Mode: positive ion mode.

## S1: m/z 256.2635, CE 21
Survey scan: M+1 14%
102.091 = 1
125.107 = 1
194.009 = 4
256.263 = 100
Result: Composition C16H34NO+; not identified further. Possibly formed in the source. tR 12.7 min.

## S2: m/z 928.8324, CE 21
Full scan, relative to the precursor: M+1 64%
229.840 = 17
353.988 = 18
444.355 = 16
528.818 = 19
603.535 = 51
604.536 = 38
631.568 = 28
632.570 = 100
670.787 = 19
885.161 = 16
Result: Composition C59H110NO6+; not identified further. tR 12.7 min.

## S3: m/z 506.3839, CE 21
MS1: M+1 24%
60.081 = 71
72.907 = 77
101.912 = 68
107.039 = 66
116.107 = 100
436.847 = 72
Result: Best ion formula, uncertain: C30H52NO5+. Some main peaks are unassigned, so the spectrum may be mixed. tR 12.7 min.

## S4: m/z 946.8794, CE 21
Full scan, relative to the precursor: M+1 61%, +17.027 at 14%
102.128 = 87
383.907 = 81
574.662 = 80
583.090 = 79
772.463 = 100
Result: Best ion formula, uncertain: C60H116NO6+. Some main peaks are unassigned, so the spectrum may be mixed. tR 12.7 min.

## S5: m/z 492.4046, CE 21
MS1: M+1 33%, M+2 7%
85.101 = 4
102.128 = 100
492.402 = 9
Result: Best ion formula, uncertain: C30H54NO4+. A better scan would help confirm this. tR 12.7 min.

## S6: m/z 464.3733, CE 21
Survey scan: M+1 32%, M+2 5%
74.096 = 100 (C4H12N+)
464.374 = 9 (C28H50NO4+ precursor)
Result: Best ion formula, uncertain: C28H50NO4+. tR 12.8 min.

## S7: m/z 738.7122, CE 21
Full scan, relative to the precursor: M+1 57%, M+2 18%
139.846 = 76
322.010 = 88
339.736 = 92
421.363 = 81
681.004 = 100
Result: Best ion formula, uncertain: C50H92NO2+. A better scan would help confirm this. Some main peaks are unassigned, so the spectrum may be mixed. tR 12.8 min.

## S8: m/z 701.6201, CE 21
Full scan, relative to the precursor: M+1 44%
73.955 = 5
89.060 = 7
128.155 = 5
158.964 = 6
273.952 = 7
294.153 = 6
333.276 = 100 (C20H38NaO2+)
334.280 = 60
370.353 = 11
385.020 = 6
701.618 = 30 (C47H82NaO2+ precursor)
Result: Tentatively the lipid CE 20:1 (C47H82O2, [M+Na]+). Another ion of the same compound would help confirm this. tR 12.8 min.

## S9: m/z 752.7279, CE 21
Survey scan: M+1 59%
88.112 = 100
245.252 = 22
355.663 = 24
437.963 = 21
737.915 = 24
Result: Best ion formula, uncertain: C51H94NO2+. tR 12.8 min.

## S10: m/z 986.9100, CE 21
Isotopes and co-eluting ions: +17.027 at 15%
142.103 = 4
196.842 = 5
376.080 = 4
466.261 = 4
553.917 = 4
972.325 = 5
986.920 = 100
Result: Best ion formula, uncertain: C63H120NO6+. A better scan would help confirm this. tR 12.8 min.

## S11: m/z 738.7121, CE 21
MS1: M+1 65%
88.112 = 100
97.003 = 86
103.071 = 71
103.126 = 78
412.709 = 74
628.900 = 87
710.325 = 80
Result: Best ion formula, uncertain: C50H92NO2+. Some main peaks are unassigned, so the spectrum may be mixed. tR 12.8 min.

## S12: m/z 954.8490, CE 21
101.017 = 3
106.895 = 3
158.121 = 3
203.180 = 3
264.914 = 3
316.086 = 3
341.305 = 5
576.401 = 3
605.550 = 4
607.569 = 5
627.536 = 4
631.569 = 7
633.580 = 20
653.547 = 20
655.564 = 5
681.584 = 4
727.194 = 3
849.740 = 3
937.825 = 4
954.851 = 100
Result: Composition C61H112NO6+; not identified further. tR 12.8 min.

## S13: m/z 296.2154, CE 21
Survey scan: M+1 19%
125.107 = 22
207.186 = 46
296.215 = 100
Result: Tentative formulas, best first: C16H30N3S+ (80% of fragment height). If right, neutral C16H29N3S, [M+H]+. Assuming C16H30N3S+: main product ions: 207.186 C13H23N2+, 125.107 C7H13N2+. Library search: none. tR 12.8 min.

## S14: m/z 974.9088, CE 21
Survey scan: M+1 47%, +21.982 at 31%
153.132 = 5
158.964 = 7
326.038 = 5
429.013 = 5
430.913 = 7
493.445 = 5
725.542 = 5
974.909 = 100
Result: Best ion formula, uncertain: C62H120NO6+. A better scan would help confirm this. tR 12.8 min.

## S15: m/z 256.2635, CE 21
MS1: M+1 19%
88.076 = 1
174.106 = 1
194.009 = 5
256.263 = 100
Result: Best ion formula, uncertain: C16H34NO+. Possibly formed in the source. tR 12.8 min.

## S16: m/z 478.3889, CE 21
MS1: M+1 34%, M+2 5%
71.086 = 6 (C5H11+)
88.112 = 100 (C5H14N+)
478.389 = 9 (C29H52NO4+ precursor)
Result: Best ion formula, uncertain: C29H52NO4+. tR 12.8 min.

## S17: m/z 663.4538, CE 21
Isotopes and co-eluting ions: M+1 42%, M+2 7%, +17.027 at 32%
439.203 = 7 (C26H32O4P+)
495.266 = 50 (C30H40O4P+ (C12H24 lost))
551.328 = 60 (C34H48O4P+ (C8H16 lost))
607.391 = 48 (C38H56O4P+ (C4H8 lost))
663.453 = 100 (C42H64O4P+ precursor)
Result: [M+H]+ of C42H63O4P, probably Tris(2,4-di-tert-butylphenyl)phosphate, CC(C)(C)c1ccc(OP(=O)(Oc2ccc(C(C)(C)C)cc2C(C)(C)C)Oc2ccc(C(C)(C)C)cc2C(C)(C)C)c(C(C)(C)C)c1. tR 12.8 min.
Ranked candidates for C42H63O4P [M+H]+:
  Tris(2,4-di-tert-butylphenyl)phosphate, CC(C)(C)c1ccc(OP(=O)(Oc2ccc(C(C)(C)C)cc2C(C)(C)C)Oc2ccc(C(C)(C)C)cc2C(C)(C)C)c(C(C)(C)C)c1, p=0.81
  not listed, p=0.19

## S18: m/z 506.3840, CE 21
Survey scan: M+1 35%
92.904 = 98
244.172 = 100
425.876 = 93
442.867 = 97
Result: Best ion formula, uncertain: C30H52NO5+. Some main peaks are unassigned, so the spectrum may be mixed. tR 12.8 min.

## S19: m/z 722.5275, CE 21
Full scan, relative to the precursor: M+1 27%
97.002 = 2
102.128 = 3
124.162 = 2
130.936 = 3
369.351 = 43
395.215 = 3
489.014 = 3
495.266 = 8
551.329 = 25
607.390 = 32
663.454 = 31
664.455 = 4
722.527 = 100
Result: Precursor loses C3H9N to 663.454. Tentative formulas, best first: C45H73NO4P+ (73% of fragment height). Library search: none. tR 12.8 min.

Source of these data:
Sample origin: Homo sapiens; human cytomegalovirus
MS platform: Thermo Orbitrap Exploris 240
Sample metadata: time: 72 hours post infection; material: cultured primary fibroblast cells; treatment: HCMV infection with vehicle (water); strain: primary human foreskin fibroblasts (HFF); method: positive mode, reversed phase C18; dna synthesis inhibtor: H20 Time
Study: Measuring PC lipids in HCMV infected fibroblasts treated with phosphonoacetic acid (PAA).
